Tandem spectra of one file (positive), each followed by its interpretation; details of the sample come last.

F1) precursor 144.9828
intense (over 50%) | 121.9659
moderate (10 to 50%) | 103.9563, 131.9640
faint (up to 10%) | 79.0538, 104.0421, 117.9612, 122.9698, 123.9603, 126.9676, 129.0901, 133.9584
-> Reads as inorganic or metal-containing ion. This scan alone may not settle the call. Confidence 0.78. Elutes at 554 s.

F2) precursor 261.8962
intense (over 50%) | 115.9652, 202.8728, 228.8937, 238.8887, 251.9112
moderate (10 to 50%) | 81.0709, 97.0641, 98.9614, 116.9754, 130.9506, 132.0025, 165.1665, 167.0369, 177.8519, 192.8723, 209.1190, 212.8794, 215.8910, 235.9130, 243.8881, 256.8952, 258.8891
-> Reads as inorganic or metal-containing ion. Confidence 0.65. Elutes at 557 s.

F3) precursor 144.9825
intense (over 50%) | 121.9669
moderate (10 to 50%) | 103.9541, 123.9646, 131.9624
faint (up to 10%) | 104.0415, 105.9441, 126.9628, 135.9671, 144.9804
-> Reads as inorganic or metal-containing ion. Confidence 0.80. Elutes at 556 s.

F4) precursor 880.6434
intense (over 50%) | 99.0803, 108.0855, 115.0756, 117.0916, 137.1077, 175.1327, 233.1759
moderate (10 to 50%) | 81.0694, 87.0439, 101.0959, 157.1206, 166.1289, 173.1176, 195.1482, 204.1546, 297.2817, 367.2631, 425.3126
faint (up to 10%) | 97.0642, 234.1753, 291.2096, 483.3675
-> By mass alone: 173.1176 C9H17O3+, 137.1077 C8H13N2+, 117.0916 C6H13O2+, 115.0756 C6H11O2+, 101.0959 C6H13O+, 99.0803 C6H11O+, 87.0439 C4H7O2+, 81.0694 C6H9+. No formula scored well. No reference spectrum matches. Elutes at 558 s.

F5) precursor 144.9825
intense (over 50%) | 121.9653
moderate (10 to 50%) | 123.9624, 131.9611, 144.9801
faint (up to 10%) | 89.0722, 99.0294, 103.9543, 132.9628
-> Reads as inorganic or metal-containing ion. Confidence 0.80. Elutes at 553 s.

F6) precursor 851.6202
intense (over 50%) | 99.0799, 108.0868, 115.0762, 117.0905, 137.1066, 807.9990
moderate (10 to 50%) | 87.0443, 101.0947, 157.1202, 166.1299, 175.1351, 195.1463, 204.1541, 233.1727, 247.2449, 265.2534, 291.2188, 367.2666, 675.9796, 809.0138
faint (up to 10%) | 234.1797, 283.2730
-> By mass alone: 87.0443 C4H7O2+. No formula scored well. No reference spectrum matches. Elutes at 547 s.

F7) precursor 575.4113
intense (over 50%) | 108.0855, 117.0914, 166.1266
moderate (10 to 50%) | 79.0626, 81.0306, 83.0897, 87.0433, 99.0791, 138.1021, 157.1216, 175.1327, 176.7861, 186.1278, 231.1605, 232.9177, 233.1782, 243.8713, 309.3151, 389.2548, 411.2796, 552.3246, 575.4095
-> By mass alone: 138.1021 C7H12N3+, 117.0914 C6H13O2+. No formula scored well. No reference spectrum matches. Elutes at 550 s.

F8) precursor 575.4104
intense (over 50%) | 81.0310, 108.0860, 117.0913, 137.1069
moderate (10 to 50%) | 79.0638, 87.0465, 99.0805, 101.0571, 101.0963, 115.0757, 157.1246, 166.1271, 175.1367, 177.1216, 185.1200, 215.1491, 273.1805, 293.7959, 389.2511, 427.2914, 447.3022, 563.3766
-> By mass alone: 137.1069 C8H13N2+, 117.0913 C6H13O2+, 115.0757 C6H11O2+, 101.0963 C6H13O+, 99.0805 C6H11O+. No formula scored well. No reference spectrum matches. Elutes at 549 s.

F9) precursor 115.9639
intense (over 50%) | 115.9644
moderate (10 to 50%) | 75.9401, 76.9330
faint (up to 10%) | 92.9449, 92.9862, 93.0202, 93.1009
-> Reads as inorganic or metal-containing ion. Confidence 0.80. Elutes at 552 s.

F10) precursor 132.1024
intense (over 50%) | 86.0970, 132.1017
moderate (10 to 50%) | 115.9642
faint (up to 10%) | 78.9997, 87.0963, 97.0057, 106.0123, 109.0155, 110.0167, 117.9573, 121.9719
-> Tentatively Leucine, CC(C)CC(N)C(=O)O or a related isomer (C6H13NO2, [M+H]+). Class: Carboxylic acids and derivatives. Confidence 0.52. Elutes at 551 s.
Candidates for C6H13NO2 [M+H]+, with the chance of each: Leucine, CC(C)CC(N)C(=O)O, p=52%; Isoleucine, CCC(C)C(N)C(=O)O, p=7%; something else, p=41%
Annotated peaks: m/z 86.0970 C5H12N+; m/z 132.1017 C6H14NO2+ (precursor)

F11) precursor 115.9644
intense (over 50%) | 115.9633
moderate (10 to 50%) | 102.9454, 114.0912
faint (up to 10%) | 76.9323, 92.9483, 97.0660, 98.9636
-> Reads as inorganic or metal-containing ion. Confidence 0.65. Elutes at 559 s.

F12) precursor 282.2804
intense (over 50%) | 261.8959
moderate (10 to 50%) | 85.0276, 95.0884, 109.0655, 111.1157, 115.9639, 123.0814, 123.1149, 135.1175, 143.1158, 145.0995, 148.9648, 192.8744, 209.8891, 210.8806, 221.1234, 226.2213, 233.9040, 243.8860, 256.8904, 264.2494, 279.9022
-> No formula scored well. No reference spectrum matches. Elutes at 550 s.

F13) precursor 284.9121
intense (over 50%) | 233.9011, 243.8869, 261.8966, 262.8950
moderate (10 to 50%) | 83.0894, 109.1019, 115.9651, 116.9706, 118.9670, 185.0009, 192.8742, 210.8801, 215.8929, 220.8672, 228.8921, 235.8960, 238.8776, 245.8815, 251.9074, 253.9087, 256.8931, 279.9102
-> Reads as inorganic or metal-containing ion. Confidence 0.65. Elutes at 548 s.

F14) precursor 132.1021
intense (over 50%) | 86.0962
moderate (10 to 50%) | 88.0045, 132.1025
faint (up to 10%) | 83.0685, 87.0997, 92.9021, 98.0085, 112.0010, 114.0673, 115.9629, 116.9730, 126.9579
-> Tentatively Leucine, CC(C)CC(N)C(=O)O or a related isomer (C6H13NO2, [M+H]+). Class: Carboxylic acids and derivatives. Confidence 0.51. Elutes at 550 s.
Candidates for C6H13NO2 [M+H]+, with the chance of each: Leucine, CC(C)CC(N)C(=O)O, p=51%; Isoleucine, CCC(C)C(N)C(=O)O, p=7%; something else, p=42%
Annotated peaks: m/z 86.0962 C5H12N+; m/z 132.1025 C6H14NO2+ (precursor)

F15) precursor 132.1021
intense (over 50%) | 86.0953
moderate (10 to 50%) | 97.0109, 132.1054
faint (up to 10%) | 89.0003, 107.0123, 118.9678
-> The ion is C6H14NO2+. Elutes at 552 s.

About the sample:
Species: Homo sapiens
Instrument: maXis
This injection: extract: 90% ethanol; material: stool; clinical group: rotavirus vaccine non-responder; treatment: antibiotic use: <6 months; cesarean delivery: No
Data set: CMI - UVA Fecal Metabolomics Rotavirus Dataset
Keywords: CMI, GNPS, Fecal, Metabolomics
MassIVE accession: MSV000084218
